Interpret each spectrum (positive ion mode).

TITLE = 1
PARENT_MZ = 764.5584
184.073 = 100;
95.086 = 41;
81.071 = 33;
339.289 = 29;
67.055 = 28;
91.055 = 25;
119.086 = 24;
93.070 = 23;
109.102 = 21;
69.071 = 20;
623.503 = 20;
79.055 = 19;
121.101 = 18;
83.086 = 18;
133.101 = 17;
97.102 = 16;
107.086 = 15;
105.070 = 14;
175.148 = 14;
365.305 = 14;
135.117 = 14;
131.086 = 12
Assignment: Fragments with one fitting formula: 135.117 C10H15+, 133.101 C10H13+, 131.086 C10H11+, 121.101 C9H13+, 119.086 C9H11+, 109.102 C8H13+, 107.086 C8H11+, 105.070 C8H9+, 97.102 C7H13+, 95.086 C7H11+, 93.070 C7H9+, 91.055 C7H7+, 83.086 C6H11+, 81.071 C6H9+, 79.055 C6H7+, 69.071 C5H9+, 67.055 C5H7+. Commonly read as 91.055 (benzyl or tropylium), though other structures fit. Observed at 22.1 min.

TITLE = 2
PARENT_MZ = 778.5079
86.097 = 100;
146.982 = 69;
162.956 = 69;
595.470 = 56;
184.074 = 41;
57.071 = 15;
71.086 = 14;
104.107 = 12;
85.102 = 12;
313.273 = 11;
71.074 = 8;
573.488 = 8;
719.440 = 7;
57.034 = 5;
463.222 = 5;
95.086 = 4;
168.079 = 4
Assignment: Fragments with one fitting formula: 104.107 C5H14NO+, 86.097 C5H12N+, 85.102 C6H13+, 71.086 C5H11+. Observed at 21.9 min.

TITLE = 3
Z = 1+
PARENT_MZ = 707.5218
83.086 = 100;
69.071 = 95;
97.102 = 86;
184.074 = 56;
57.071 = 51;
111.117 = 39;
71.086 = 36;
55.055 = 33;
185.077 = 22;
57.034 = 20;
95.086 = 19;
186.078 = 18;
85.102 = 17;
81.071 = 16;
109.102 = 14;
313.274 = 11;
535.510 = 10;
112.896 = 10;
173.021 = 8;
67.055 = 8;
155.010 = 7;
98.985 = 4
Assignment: Fragments with one fitting formula: 111.117 C8H15+, 109.102 C8H13+, 97.102 C7H13+, 95.086 C7H11+, 85.102 C6H13+, 83.086 C6H11+, 81.071 C6H9+, 71.086 C5H11+, 69.071 C5H9+. Observed at 21.9 min.

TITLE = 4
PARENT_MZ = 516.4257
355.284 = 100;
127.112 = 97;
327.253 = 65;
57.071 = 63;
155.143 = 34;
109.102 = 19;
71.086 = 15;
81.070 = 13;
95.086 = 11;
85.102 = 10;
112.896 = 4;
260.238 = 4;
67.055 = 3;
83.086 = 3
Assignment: The ion is C29H58NO6+. Class: Glycerolipids. Confidence 1.00. Observed at 22.2 min.
Peak assignments: 155.143 C10H19O+; 127.112 C8H15O+; 109.102 C8H13+; 95.086 C7H11+; 85.102 C6H13+; 81.070 C6H9+; 71.086 C5H11+; 57.071 C4H9+

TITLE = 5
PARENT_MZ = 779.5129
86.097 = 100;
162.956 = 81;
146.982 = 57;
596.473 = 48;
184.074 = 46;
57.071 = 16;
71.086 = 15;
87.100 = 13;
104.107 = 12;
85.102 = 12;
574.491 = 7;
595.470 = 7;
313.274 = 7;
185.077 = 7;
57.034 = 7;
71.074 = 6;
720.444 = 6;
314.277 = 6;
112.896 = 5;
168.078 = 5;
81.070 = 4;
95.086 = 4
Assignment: Fragments with one fitting formula: 104.107 C5H14NO+, 86.097 C5H12N+, 85.102 C6H13+, 71.086 C5H11+. Observed at 21.9 min.

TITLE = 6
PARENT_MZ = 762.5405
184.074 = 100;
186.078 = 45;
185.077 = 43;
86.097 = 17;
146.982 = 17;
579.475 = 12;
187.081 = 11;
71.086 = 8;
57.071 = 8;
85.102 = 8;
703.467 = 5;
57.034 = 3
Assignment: Ion formula probably C44H77NO7P+. Observed at 22.0 min.

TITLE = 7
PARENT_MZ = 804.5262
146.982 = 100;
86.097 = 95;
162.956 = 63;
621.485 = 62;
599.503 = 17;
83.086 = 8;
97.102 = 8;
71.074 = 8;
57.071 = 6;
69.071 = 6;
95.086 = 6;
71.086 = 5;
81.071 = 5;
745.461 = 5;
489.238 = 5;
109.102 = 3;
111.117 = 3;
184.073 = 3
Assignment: Fragments with one fitting formula: 97.102 C7H13+, 95.086 C7H11+, 86.097 C5H12N+, 83.086 C6H11+, 71.086 C5H11+, 69.071 C5H9+. Observed at 22.1 min.

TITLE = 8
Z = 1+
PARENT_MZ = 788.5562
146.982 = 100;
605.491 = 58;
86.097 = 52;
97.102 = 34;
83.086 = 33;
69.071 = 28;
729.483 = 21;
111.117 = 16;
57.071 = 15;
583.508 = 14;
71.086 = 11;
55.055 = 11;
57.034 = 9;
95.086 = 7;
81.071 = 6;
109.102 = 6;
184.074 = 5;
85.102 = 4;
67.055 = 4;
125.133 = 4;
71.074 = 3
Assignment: Probably PC O-36:5, C44H80NO7P, as [M+Na]+. Confidence 0.78. Observed at 22.2 min.
Peak assignments: 583.508 C37H68NaO3+; 146.982 C2H5NaO4P+; 111.117 C8H15+; 109.102 C8H13+; 97.102 C7H13+; 95.086 C7H11+; 86.097 C5H12N+; 85.102 C6H13+; 83.086 C6H11+; 81.071 C6H9+; 71.086 C5H11+; 69.071 C5H9+; 67.055 C5H7+; 57.071 C4H9+; 57.034 C3H5O+; 55.055 C4H7+

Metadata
Species named by the depositors: Bathymodiolus antarcticus|1684310
Mass spectrometer: Q Exactive
Preparation in this study: Gill filament tissue extracts analysed by UPLC-MS/MS on a Q Exactive.
Run details: material: gill filament
Title: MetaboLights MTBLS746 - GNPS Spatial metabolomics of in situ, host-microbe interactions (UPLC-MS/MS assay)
